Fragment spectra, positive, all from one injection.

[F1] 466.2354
225.1573:100[C12H21N2O2+] 181.1334:73[C10H17N2O+] 112.0758:29[C6H10NO+] 228.0454:27[C13H10NOS+] 169.1319:24[C9H17N2O+] 120.0798:19[C8H10N+] 226.1589:14 172.1108:13[C12H14N+] 273.1529:12[C17H23NS+•] 86.0970:10[C5H12N+] 124.1136:10 153.1393:10 160.0781:10[C7H14NOS+] 182.1348:9
Annotation: Ion C23H36N3O5S+, likely [M+H]+ of C23H35N3O5S; structure open. A better scan would help confirm this. tR 4.8 min.

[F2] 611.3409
180.1012:100[C10H14NO2+] 303.1684:15[C17H23N2O3+] 197.0767:11[C5H13N2O6+] 181.1020:9 319.1617:5 365.1497:5[C21H21N2O4+] 137.0600:5[C8H9O2+] 124.0701:5 120.0810:4[C8H10N+] 156.0738:4 245.1668:4 212.1260:4 395.9560:4 205.1239:4
Annotation: Ion C33H47N4O7+, likely [M+H]+ of C33H46N4O7; structure open. A better scan would help confirm this. tR 4.8 min.

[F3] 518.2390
277.1762:100 438.2855:80[C24H40NO6+] 123.0425:42[C7H7O2+] 85.0280:23[C4H5O2+] 439.2858:22 379.2133:17[C18H35O6S+] 144.1087:15 278.1817:15 249.1841:14[C16H25O2+] 163.0732:11 295.1897:11[C17H27O4+] 156.0784:8 315.1961:7[C17H31O3S+] 380.2159:7
Annotation: Ion C24H40NO9S+, likely [M+H]+ of C24H39NO9S; structure open. tR 4.8 min.
Ranked candidates for C24H39NO9S [M+H]+: C[N+](C)(C)CC(CC(=O)[O-])OC(=O)CCCCCCCCCCc1cc(O)cc(OS(=O)(=O)O)c1 (in silico), p=0.22; not listed, p=0.78

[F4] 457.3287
149.0949:100[C10H13O+] 201.1208:15 189.1292:12 107.0795:12 125.0576:11 147.1135:11 131.0903:11 145.1032:10 109.1047:9 147.0775:7 200.1537:7 208.0725:7 150.0963:7 251.1784:7[C19H23+]
Annotation: Ion formula C29H45O4+; adduct and structure open. A better scan would help confirm this. tR 4.9 min.

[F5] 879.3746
177.0540:100[C10H9O3+] 291.1329:73[C15H19N2O4+] 265.1505:69 439.1827:50 325.1033:47 703.3384:35 879.3687:33[C48H55N4O12+ precursor] 373.2734:30[C24H37O3+] 355.2577:29[C19H35N2O4+] 351.0808:28 704.3342:24 292.1302:21 615.2386:21 589.2508:15
Annotation: Ion C48H55N4O12+, likely [M+H]+ of C48H54N4O12; structure open. tR 5.0 min.
Ranked candidates for C48H54N4O12 [M+H]+: COc1cc(C=CC(=O)NCCCCNC(=O)C=Cc2cc(OC)c3c(c2)C(C(=O)NCCCCNC(=O)C=Cc2ccc(O)c(OC)c2)C(c2ccc(O)c(OC)c2)O3)ccc1O (in silico), p=0.12; not listed, p=0.88

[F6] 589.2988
466.2273:100 464.2156:91[C26H30N3O5+] 465.2201:73 299.1370:53[C17H19N2O3+] 467.2327:32 343.1637:28[C19H23N2O4+] 348.2035:27[C22H26N3O+] 589.3004:21[C33H41N4O6+ precursor] 406.2125:19 421.2397:19[C30H31NO+•] 346.1883:17[C22H24N3O+] 392.1937:15[C23H26N3O3+] 333.1785:10[C18H25N2O4+] 405.2015:9
Annotation: Ion C33H41N4O6+, likely [M+H]+ of C33H40N4O6; structure open. Likely class: Tetrapyrroles and derivatives. tR 5.0 min.
Ranked candidates for C33H40N4O6 [M+H]+: CC=C1C(=CC2=NC(=Cc3[nH]c(CC4NC(=O)C(CC)=C4C)c(C)c3CCC(=O)O)C(CCC(=O)O)=C2C)NC(=O)C1C (in silico), p=0.13; not listed, p=0.87

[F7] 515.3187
259.1775:100 146.0958:45[C10H12N+] 112.1106:41[C7H14N+] 287.1741:27[C17H23N2O2+] 260.1797:26 116.0687:15 135.0859:8 214.1470:7 158.1069:6 337.2108:5[C18H29N2O4+] 113.1078:5 135.1180:5 145.1013:5[C11H13+] 192.1073:5
Annotation: Tentative composition C28H43N4O5+. A better scan would help confirm this. tR 5.1 min.
Ranked candidates for C28H42N4O5 [M+H]+: CC(C)CC1NCCN(C(Cc2ccccc2)C(=O)N2CCC(CC(N)=O)C2C(=O)OC(C)(C)C)C1=O, p=0.11; not listed, p=0.89

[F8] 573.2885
283.1608:100[C9H23N4O6+] 311.1544:22 263.1356:22 284.1688:20[C11H26NO7+] 170.0802:17[C8H12NO3+] 120.0807:12[C8H10N+] 239.1428:11[C17H19O+] 285.1641:9 206.1159:8[C12H16NO2+] 131.0826:7 116.0755:7 152.0695:7[C8H10NO2+] 128.0662:7 172.0912:6
Annotation: Tentative composition C29H41N4O8+. A better scan would help confirm this. tR 5.1 min.

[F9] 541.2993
251.1731:100[C14H23N2O2+] 138.0906:75[C8H12NO+] 279.1686:31[C15H23N2O3+] 116.0695:19[C5H10NO2+] 207.1474:18[C12H19N2O+] 140.1059:18[C8H14NO+] 252.1778:16 120.0799:15[C8H10N+] 263.1379:14[C14H19N2O3+] 235.1405:11 122.0588:10[C7H8NO+] 426.2248:6[C25H32NO5+] 541.2963:6[C29H41N4O6+ precursor] 139.0924:6
Annotation: Ion C29H41N4O6+, likely [M+H]+ of C29H40N4O6; structure open. tR 5.1 min.

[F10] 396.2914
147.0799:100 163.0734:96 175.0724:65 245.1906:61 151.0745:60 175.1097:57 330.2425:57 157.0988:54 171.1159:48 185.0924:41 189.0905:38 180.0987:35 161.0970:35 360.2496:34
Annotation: Small ions: 171.1159 C13H15+. No formula scored well. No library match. tR 5.2 min.

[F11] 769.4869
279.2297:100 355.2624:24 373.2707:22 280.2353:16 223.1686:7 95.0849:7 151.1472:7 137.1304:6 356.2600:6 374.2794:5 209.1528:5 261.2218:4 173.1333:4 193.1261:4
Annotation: Small ions: 151.1472 C11H19+, 95.0849 C7H11+. No formula scored well. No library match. tR 5.2 min.

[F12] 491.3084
130.0851:100[C6H12NO2+] 84.0801:88[C5H10N+] 255.1695:88[C13H23N2O3+] 128.0696:83[C6H10NO2+] 183.1831:74 128.1050:67 327.1924:61[C21H27O3+] 404.2277:48[C22H32N2O5+•] 210.1497:45 259.1286:41[C11H19N2O5+] 473.2970:36[C27H41N2O5+] 192.1326:35 304.1574:31 389.2048:30[C21H29N2O5+]
Annotation: Tentative composition C27H43N2O6+. tR 5.2 min.

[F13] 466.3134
123.0432:100[C7H7O2+] 305.2071:43 85.0284:30[C4H5O2+] 163.0735:16[C10H11O2+] 466.3085:13[C26H44NO6+ precursor] 277.2074:12 124.0479:11 95.0850:10[C7H11+] 107.0832:9 306.2091:8 165.0928:8 111.0451:8 199.1458:7 157.0991:7
Annotation: Ion formula C26H44NO6+; adduct and structure open. A better scan would help confirm this. tR 5.2 min.

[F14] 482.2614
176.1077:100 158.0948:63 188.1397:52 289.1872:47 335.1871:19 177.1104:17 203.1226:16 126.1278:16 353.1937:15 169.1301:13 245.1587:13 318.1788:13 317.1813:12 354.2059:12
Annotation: Small ions: 158.0948 C11H12N+, 126.1278 C8H16N+. No formula scored well. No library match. tR 5.3 min.

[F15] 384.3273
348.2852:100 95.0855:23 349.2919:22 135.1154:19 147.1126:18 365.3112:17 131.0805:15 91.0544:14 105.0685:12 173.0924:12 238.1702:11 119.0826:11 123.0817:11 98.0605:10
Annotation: Small ions: 135.1154 C10H15+, 131.0805 C5H11N2O2+, 105.0685 C8H9+, 98.0605 C5H8NO+, 95.0855 C7H11+, 91.0544 C7H7+. No formula scored well. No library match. tR 5.3 min.

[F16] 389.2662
147.1147:100 159.1168:73[C12H15+] 145.0994:69 133.1000:61[C10H13+] 161.1314:61[C12H17+] 107.0845:56[C8H11+] 197.1305:55[C15H17+] 213.1597:55 355.2580:54 173.1325:47[C13H17+] 105.0688:46[C8H9+] 135.1152:45[C10H15+] 157.0981:45 183.1145:44
Annotation: Ion C24H37O4+, likely [M+H]+ of C24H36O4; structure open. Likely class: Steroids and steroid derivatives. tR 5.4 min.

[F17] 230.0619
128.0609:100[C10H8+•] 215.0374:44 145.0644:28[C10H9O+] 171.0256:19[C11H7S+] 189.0368:19[C11H9OS+] 161.0398:18 129.0638:18 230.0620:17[C13H12NOS+ precursor] 115.0536:14[C9H7+] 186.0371:13[C11H8NS+] 172.0251:10 214.0288:9 127.0531:9[C10H7+] 155.0595:9
Annotation: Tentative composition C13H12NOS+. The call may need more than this one scan. tR 5.4 min.
Ranked candidates for C13H11NOS [M+H]+: 2,4-dimethylbenzo[e][1,3]benzothiazol-5-ol, Cc1nc2c(s1)c(C)c(O)c1ccccc12, p=0.37; not listed, p=0.63

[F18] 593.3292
180.1006:100[C10H14NO2+] 303.1676:35[C17H23N2O3+] 181.1035:11 343.1633:11[C19H23N2O4+] 344.1680:9 304.1704:7 124.0742:7[C7H10NO+] 468.2493:5
Annotation: [M+H]+ of C33H44N4O6; best candidate, uncertain: Urobilinogen, CCC1=C(C)C(Cc2[nH]c(Cc3[nH]c(CC4NC(=O)C(C)=C4CC)c(C)c3CCC(=O)O)c(CCC(=O)O)c2C)NC1=O. Likely class: Tetrapyrroles and derivatives. tR 5.5 min.
Ranked candidates for C33H44N4O6 [M+H]+: Urobilinogen, CCC1=C(C)C(Cc2[nH]c(Cc3[nH]c(CC4NC(=O)C(C)=C4CC)c(C)c3CCC(=O)O)c(CCC(=O)O)c2C)NC1=O, p=0.65; CCC1=C(C)C(Cc2[nH]c(Cc3[nH]c(CC4NC(=O)C(CC)=C4C)c(C)c3CCC(=O)O)c(CCC(=O)O)c2C)NC1=O, p=0.06; not listed, p=0.29

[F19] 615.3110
313.1497:100 202.0822:50 325.1483:43 615.3109:30[C33H44N4NaO6+ precursor] 314.1534:18 180.0982:9[C8H15NNaO2+] 326.1549:8[C14H25NNaO6+] 490.2274:8[C26H33N3NaO5+] 281.1619:7 146.0581:7 203.0851:5 190.0831:4[C9H13NNaO2+] 315.1501:4[C12H24N2NaO6+] 162.0544:4
Annotation: Likely Urobilinogen, CCC1=C(C)C(Cc2[nH]c(Cc3[nH]c(CC4NC(=O)C(C)=C4CC)c(C)c3CCC(=O)O)c(CCC(=O)O)c2C)NC1=O (C33H44N4O6, [M+Na]+). Likely class: Tetrapyrroles and derivatives. tR 5.5 min.
Ranked candidates for C33H44N4O6 [M+Na]+: Urobilinogen, CCC1=C(C)C(Cc2[nH]c(Cc3[nH]c(CC4NC(=O)C(C)=C4CC)c(C)c3CCC(=O)O)c(CCC(=O)O)c2C)NC1=O, p=0.71; CCC1=C(C)C(Cc2[nH]c(Cc3[nH]c(CC4NC(=O)C(CC)=C4C)c(C)c3CCC(=O)O)c(CCC(=O)O)c2C)NC1=O, p=0.08; not listed, p=0.21

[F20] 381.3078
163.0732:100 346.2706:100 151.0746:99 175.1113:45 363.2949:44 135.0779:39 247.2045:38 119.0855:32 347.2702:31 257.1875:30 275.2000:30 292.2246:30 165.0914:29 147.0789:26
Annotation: Tentative composition C22H41N2O3+. tR 5.6 min.

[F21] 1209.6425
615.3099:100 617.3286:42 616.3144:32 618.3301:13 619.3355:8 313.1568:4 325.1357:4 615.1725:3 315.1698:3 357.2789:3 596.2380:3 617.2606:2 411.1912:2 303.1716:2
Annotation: Tentative composition C66H88N8NaO12+. The selected precursor is its M+2 isotope peak. tR 5.6 min.

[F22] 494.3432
123.0431:100[C7H7O2+] 255.1646:68 333.2392:54[C21H33O3+] 85.0283:49[C4H5O2+] 149.0947:39[C10H13O+] 334.2387:37 183.1806:31 494.3471:27[C28H48NO6+ precursor] 189.1266:26[C13H17O+] 128.0697:21[C6H10NO2+] 432.3098:20[C26H42NO4+] 128.1068:19[C7H14NO+] 305.2420:17 124.0446:16
Annotation: Tentative composition C28H48NO6+. A better scan would help confirm this. tR 5.7 min.

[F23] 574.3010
494.3451:100[C28H48NO6+] 333.2417:65[C21H33O3+] 123.0442:47[C7H7O2+] 495.3493:23 305.2458:16[C20H33O2+] 435.2705:14[C25H39O6+] 334.2428:13 85.0278:13[C4H5O2+] 163.0718:6 496.3478:5 144.1016:5[C7H14NO2+] 151.0716:5 149.0597:4[C9H9O2+] 95.0836:4
Annotation: Ion C28H48NO9S+, likely [M+H]+ of C28H47NO9S; structure open. tR 5.7 min.
Ranked candidates for C28H47NO9S [M+H]+: C[N+](C)(C)CC(CC(=O)[O-])OC(=O)CCCCCCCCCCCCCCc1cc(O)cc(OS(=O)(=O)O)c1 (in silico), p=0.21; not listed, p=0.79

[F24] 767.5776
357.2756:100[C24H37O2+] 293.2445:63[C19H33O2+] 358.2828:27[C24H38O2+•] 294.2458:18 355.2518:16 163.1124:15 339.2638:15 261.2160:12 109.0978:10 375.2959:10 153.0928:9 243.2060:9 361.2783:9 147.1114:9
Annotation: Tentatively CC(CCC(=O)OC1CC2CC(O)CCC2(C)C2CCC3(C)C(C(C)CCC(=O)O)CCC3C12)C1CCC2C3C(O)CC4CC(O)CCC4(C)C3CCC12C or a related isomer (C48H78O7, [M+H]+). Likely class: Steroids and steroid derivatives. tR 5.8 min.

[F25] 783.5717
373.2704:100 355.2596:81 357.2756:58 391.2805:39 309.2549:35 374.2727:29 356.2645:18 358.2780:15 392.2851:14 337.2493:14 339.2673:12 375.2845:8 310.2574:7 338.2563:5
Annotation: Tentative composition C48H77O8+. The selected precursor is its M+2 isotope peak. tR 5.9 min.

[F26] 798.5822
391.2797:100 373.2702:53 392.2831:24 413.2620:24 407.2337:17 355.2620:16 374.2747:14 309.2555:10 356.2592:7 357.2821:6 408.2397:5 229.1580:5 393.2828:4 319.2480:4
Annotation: Tentative composition C48H80NO8+. Another ion of the same compound would help confirm this. Much of the strong signal is not assigned to this ion. tR 5.9 min.

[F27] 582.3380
146.0589:100[C9H8NO+] 192.0642:39[C10H10NO3+] 174.0541:35[C10H8NO2+] 147.0615:21 193.0721:6 190.0432:5 175.0563:4 213.1234:3 147.1173:3 356.2716:3 121.0995:3 208.0641:2 135.1148:2 255.1747:2
Annotation: Tentative composition C34H48NO7+. tR 5.9 min.

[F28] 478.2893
306.2775:100[C20H36NO+] 307.2840:16 184.0716:10[C5H15NO4P+] 119.0862:6 98.0609:5 271.1864:5 308.2852:5 107.0896:4 187.1413:4 109.1010:4 173.1277:3 149.0956:3 126.0918:2 349.1360:2
Annotation: Tentatively GP-NAE 18:2, CCCCCC=CCC=CCCCCCCCC(=O)NCCOP(=O)(O)OCC(O)CO or a related isomer (C23H44NO7P, [M+H]+). Likely class: Glycerophospholipids. tR 6.0 min.
Ranked candidates for C23H44NO7P [M+H]+: GP-NAE 18:2, CCCCCC=CCC=CCCCCCCCC(=O)NCCOP(=O)(O)OCC(O)CO, p=0.54; not listed, p=0.46

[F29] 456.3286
85.0283:100[C4H5O2+] 277.2140:57[C18H29O2+] 135.1171:53[C10H15+] 456.3304:47[C25H46NO6+ precursor] 144.0988:38 107.0864:26 147.1157:22[C11H15+] 149.1294:22 145.1007:20[C11H13+] 121.1006:19[C9H13+] 109.1025:18 95.0879:16 379.2422:16 163.1431:15
Annotation: Tentatively the lipid CAR 18:2;O2 (C25H45NO6, [M+H]+). A better scan would help confirm this. tR 6.0 min.

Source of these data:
Organism or sample type: Mus musculus
Instrument: maXis
Preparation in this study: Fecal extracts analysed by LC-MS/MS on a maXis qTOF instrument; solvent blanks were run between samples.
Sample: time: before antibiotics; treatment: antibiotics (ampicillin, vancomycin, neomycin, metronidazole) and bile acid gavage; material: feces; method: maXis qTOF, LC-MS/MS
Data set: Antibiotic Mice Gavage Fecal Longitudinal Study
